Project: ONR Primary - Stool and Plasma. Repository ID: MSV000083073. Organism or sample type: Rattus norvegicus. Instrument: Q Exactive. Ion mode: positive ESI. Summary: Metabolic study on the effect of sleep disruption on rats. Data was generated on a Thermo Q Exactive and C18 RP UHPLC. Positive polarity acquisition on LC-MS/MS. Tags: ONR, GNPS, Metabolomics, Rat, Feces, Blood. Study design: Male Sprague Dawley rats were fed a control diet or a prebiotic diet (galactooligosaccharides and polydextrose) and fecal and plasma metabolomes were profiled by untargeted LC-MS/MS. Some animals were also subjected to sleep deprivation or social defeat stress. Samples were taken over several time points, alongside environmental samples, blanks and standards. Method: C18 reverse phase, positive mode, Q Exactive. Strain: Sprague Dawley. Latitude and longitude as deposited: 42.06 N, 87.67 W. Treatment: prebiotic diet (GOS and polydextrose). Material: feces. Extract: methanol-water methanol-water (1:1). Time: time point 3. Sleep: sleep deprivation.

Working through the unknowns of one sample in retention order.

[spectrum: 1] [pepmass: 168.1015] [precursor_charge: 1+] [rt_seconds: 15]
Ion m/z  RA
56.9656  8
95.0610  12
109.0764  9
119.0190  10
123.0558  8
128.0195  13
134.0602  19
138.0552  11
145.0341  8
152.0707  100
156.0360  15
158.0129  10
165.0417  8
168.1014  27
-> Tentative composition C9H14NO2+. (p = 0.53).
Annotated peaks: 134.0602 C8H8NO+ loss of CH6O; 138.0552 C7H8NO2+ loss of C2H6; 152.0707 C8H10NO2+ loss of CH4; 168.1014 C9H14NO2+ (precursor)

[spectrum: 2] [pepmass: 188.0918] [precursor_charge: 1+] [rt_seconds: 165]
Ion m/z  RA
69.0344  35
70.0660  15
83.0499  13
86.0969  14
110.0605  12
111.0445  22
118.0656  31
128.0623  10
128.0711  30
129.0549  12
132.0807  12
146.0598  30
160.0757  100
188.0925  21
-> Tentative composition C8H14NO4+.

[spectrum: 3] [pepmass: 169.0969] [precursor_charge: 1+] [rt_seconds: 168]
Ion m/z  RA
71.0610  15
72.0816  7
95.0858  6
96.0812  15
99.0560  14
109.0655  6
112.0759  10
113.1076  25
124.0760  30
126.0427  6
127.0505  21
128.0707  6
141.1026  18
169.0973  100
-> [M+H]+ of C8H12N2O2; best candidate, uncertain: Cyclo-(dehydroAla-l-Val), C=C1NC(=O)C(C(C)C)NC1=O. (p = 0.57).
Annotated peaks: 71.0610 C3H7N2+ loss of C5H6O2; 72.0816 C4H10N+ loss of C4H3NO2; 95.0858 C7H11+ loss of CH2N2O2; 96.0812 C6H10N+ loss of C2H3NO2; 99.0560 C4H7N2O+ loss of C4H6O; 109.0655 C7H9O+ loss of CH4N2O; 112.0759 C6H10NO+ loss of C2H3NO; 113.1076 C6H13N2+ loss of C2O2; 124.0760 C7H10NO+ loss of CH3NO; 126.0427 C5H6N2O2+•; 127.0505 C5H7N2O2+ loss of C3H6; 128.0707 C6H10NO2+ loss of C2H3N; 141.1026 C7H13N2O+ loss of CO; 169.0973 C8H13N2O2+ (precursor)
Possible structures for C8H12N2O2 [M+H]+ (probability): Cyclo-(dehydroAla-l-Val), C=C1NC(=O)C(C(C)C)NC1=O: 0.57; something else: 0.43

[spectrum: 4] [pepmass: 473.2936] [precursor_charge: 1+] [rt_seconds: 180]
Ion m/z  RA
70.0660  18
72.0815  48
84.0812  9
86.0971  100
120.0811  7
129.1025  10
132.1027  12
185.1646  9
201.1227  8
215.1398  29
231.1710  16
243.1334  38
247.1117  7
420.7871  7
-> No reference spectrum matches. No confident formula. Low-mass fragments fit 132.1027 C6H14NO2+, 129.1025 C6H13N2O+, 120.0811 C8H10N+, 86.0971 C5H12N+, 84.0812 C5H10N+.

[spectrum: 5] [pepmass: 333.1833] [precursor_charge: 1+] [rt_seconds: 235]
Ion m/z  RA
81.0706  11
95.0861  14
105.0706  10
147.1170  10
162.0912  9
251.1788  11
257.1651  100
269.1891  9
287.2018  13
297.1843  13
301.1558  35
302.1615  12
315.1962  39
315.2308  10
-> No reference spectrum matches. No confident formula. Low-mass fragments fit 147.1170 C11H15+, 105.0706 C8H9+, 95.0861 C7H11+.

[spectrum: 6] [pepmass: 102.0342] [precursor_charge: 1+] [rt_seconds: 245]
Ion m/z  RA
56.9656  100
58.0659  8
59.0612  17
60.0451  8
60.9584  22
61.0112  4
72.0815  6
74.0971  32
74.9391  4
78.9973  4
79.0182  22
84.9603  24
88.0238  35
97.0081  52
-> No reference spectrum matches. No confident formula.

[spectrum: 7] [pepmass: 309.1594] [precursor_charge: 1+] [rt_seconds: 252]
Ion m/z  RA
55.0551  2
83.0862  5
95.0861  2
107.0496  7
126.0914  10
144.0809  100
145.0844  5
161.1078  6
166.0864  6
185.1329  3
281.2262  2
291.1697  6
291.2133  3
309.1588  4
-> Tentative composition C19H21N2O2+. (p = 0.68).
Annotated peaks: 83.0862 C6H11+; 107.0496 C7H7O+; 126.0914 C7H12NO+; 144.0809 C10H10N+; 161.1078 C10H13N2+; 166.0864 C9H12NO2+; 309.1588 C19H21N2O2+ (precursor)

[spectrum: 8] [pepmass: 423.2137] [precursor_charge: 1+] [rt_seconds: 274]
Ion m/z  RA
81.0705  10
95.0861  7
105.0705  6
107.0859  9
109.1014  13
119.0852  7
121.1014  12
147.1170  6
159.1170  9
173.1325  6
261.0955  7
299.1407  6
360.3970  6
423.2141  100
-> Tentative composition C24H32NaO5+. Another ion of the same compound would help confirm this. (p = 0.62).
Annotated peaks: 81.0705 C6H9+; 95.0861 C7H11+; 105.0705 C8H9+; 107.0859 C8H11+; 109.1014 C8H13+; 119.0852 C9H11+; 121.1014 C9H13+; 147.1170 C11H15+; 159.1170 C12H15+; 173.1325 C13H17+; 423.2141 C24H32NaO5+ (precursor)
